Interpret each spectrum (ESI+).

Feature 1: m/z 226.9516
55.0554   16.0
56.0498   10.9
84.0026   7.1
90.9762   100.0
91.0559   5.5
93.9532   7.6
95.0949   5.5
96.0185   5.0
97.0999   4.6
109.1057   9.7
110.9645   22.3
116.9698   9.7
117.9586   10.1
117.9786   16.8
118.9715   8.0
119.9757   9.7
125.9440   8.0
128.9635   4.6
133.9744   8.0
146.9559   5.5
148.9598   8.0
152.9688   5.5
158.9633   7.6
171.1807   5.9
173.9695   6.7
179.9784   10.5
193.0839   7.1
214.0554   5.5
Reads as inorganic or metal-containing ion. Estimated probability 0.65. Retention 950 s.

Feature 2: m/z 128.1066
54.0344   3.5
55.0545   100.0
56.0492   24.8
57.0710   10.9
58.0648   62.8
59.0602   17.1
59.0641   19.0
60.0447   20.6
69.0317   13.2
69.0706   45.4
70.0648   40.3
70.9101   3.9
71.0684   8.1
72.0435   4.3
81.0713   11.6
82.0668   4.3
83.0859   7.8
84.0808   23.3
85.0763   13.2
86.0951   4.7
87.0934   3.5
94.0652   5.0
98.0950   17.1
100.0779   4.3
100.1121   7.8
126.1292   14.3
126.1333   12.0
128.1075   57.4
Likely formula C7H13NO ([M+H]+, ion C7H14NO+). Estimated probability 0.82. Retention 961 s.

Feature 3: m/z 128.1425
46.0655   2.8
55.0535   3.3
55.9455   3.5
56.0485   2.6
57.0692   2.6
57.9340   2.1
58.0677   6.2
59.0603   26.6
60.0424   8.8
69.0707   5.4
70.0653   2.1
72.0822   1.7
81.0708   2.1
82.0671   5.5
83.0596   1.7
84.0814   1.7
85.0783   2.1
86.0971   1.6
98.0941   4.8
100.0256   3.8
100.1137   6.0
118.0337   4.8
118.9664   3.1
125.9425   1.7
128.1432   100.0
Composition C8H18N+; not identified further. A better scan would help confirm this. Retention 938 s.

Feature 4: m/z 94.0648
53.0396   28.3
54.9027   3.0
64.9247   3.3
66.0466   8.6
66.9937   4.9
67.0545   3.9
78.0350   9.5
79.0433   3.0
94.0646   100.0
Composition C6H8N+; not identified further. A better scan would help confirm this. Estimated probability 0.98. Retention 937 s.

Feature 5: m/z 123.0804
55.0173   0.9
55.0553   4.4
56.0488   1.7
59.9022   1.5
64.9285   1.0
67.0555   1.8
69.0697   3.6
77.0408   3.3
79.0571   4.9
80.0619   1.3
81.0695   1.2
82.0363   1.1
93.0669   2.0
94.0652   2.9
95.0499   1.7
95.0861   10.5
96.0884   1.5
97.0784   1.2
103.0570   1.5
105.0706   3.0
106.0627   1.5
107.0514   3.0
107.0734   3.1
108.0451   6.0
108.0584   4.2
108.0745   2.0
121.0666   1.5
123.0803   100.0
Main product ions: 105.0706 C8H9+, 95.0861 C7H11+, 95.0499 C6H7O+, 69.0697 C5H9+. Composition C8H11O+; not identified further. Retention 958 s.

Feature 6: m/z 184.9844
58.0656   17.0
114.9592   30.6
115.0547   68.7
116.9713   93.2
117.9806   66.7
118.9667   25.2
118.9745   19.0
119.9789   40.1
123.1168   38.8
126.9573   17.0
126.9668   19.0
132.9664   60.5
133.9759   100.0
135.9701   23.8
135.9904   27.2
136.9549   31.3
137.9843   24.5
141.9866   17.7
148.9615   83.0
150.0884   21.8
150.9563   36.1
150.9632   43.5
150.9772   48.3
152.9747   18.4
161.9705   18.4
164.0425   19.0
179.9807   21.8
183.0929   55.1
Reads as inorganic or metal-containing ion. Estimated probability 0.65. Retention 940 s.

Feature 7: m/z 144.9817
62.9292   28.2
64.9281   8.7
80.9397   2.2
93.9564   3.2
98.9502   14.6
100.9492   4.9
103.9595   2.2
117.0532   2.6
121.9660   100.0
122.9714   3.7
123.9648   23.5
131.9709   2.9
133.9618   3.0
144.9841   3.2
Reads as inorganic or metal-containing ion. Estimated probability 0.80. Retention 944 s.

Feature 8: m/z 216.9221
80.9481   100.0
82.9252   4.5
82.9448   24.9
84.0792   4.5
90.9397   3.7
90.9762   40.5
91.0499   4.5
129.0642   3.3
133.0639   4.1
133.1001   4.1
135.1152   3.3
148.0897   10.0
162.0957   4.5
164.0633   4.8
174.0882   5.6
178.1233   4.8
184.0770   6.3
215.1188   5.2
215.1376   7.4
Reads as salt cluster ion (C2O2ClF3Na3+). Estimated probability 0.97. Retention 961 s.

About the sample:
Sample origin: Dictyotales
Instrument: UHPLC-ESI-MS qTof
Preparation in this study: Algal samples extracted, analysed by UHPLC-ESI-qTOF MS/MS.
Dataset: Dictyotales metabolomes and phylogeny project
